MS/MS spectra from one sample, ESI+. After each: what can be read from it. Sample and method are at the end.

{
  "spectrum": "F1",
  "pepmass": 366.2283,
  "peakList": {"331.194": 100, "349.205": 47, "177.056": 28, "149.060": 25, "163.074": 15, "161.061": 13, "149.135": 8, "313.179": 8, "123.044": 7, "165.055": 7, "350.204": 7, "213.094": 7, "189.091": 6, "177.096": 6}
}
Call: Main product ions: 349.205 C20H29O5+, 331.194 C20H27O4+, 177.056 C10H9O3+. Tentative composition C20H32NO5+. (p = 0.57). It comes off at 3.8 min.

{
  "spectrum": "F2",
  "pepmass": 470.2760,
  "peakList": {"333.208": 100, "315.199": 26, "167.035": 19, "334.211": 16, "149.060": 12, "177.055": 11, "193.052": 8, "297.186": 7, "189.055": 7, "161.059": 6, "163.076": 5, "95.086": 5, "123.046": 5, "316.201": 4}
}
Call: Assigned ions: 333.208 C20H29O4+, 189.055 C11H9O3+, 177.055 C10H9O3+, 167.035 C8H7O4+, 161.059 C10H9O2+, 149.060 C9H9O2+. Tentative composition C24H40NO8+. (p = 0.53). It comes off at 3.8 min.

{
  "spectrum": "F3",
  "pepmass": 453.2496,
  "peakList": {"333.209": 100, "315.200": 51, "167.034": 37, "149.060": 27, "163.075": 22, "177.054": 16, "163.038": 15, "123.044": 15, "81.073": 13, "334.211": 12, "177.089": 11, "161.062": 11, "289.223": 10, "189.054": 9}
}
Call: Fragments: 333.209 C20H29O4+, 167.034 C8H7O4+, 163.075 C10H11O2+, 149.060 C9H9O2+. Tentative composition C24H37O8+. (p = 0.55). It comes off at 3.8 min.

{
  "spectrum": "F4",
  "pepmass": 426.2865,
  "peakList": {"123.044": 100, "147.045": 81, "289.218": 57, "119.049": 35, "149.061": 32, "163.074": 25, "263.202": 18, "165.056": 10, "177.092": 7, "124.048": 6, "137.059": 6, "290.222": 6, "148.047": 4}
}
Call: Tentative composition C23H40NO6+. (p = 0.79). It comes off at 3.9 min.

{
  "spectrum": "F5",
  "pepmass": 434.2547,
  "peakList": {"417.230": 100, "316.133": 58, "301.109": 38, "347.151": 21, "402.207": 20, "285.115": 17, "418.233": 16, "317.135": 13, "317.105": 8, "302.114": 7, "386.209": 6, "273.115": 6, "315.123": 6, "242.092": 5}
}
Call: Fragment formulas: 417.230 C24H33O6+, 347.151 C19H23O6+, 273.115 C16H17O4+. Likely schisandrin A, COc1cc2c(c(OC)c1OC)-c1c(cc(OC)c(OC)c1OC)CC(C)C(C)C2 (C24H32O6, [M+NH4]+). (p = 0.86). It comes off at 4.1 min.
Chance of each structure for C24H32O6 [M+NH4]+: schisandrin A, COc1cc2c(c(OC)c1OC)-c1c(cc(OC)c(OC)c1OC)CC(C)C(C)C2: 0.86 | something else: 0.14

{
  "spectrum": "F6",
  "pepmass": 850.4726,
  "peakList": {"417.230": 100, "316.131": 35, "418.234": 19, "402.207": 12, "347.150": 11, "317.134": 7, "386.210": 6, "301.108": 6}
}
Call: Tentatively schisandrin A, COc1cc2c(c(OC)c1OC)-c1c(cc(OC)c(OC)c1OC)CC(C)C(C)C2 or a related isomer (C24H32O6, [2M+NH4]+). This ion alone may not settle the call. (p = 0.54). It comes off at 4.1 min.

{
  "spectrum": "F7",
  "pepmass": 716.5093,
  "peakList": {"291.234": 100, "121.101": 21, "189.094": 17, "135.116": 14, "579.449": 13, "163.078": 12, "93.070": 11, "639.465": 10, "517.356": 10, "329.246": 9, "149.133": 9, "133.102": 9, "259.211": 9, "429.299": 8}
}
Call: Tentative composition C42H70NO8+. (p = 0.56). It comes off at 5.1 min.
Chance of each structure for C42H66O8 [M+NH4]+: C=C(C)C1CCC2(COC(=O)CC(C)CC(=O)O)CCC3(C)C(CCC4C5(C)CCC(OC(=O)CC(C)CC(=O)O)C(C)(C)C5CCC43C)C12: 0.30 | C=C(C)C1CCC2(COC(=O)C(C)(C)CC(=O)O)CCC3(C)C(CCC4C5(C)CCC(OC(=O)CC(C)(C)C(=O)O)C(C)(C)C5CCC43C)C12: 0.04 | something else: 0.66

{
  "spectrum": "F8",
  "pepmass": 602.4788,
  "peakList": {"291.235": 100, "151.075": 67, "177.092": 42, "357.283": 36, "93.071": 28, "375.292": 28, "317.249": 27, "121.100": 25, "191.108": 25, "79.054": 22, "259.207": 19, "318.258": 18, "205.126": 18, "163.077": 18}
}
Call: Assigned ions: 375.292 C24H39O3+, 357.283 C24H37O2+, 291.235 C19H31O2+, 177.092 C11H13O2+, 151.075 C9H11O2+, 93.071 C7H9+. Tentative composition C37H64NO5+. It comes off at 5.1 min.

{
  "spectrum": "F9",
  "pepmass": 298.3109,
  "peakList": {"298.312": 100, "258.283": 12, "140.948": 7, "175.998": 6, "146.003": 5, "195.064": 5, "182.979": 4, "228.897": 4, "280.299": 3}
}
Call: Tentative composition C19H40NO+. It comes off at 5.4 min.

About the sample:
Mass spectrometer: Maxis II HD Bruker q-TOF
Study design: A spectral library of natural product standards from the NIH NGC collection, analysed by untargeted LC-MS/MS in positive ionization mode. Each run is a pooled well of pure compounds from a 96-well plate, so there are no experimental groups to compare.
This injection: material: (E)-1-(2,6-dihydroxy-4-methoxyphenyl)-3-phenylprop-2-en-1-one; run type: standard
Dataset: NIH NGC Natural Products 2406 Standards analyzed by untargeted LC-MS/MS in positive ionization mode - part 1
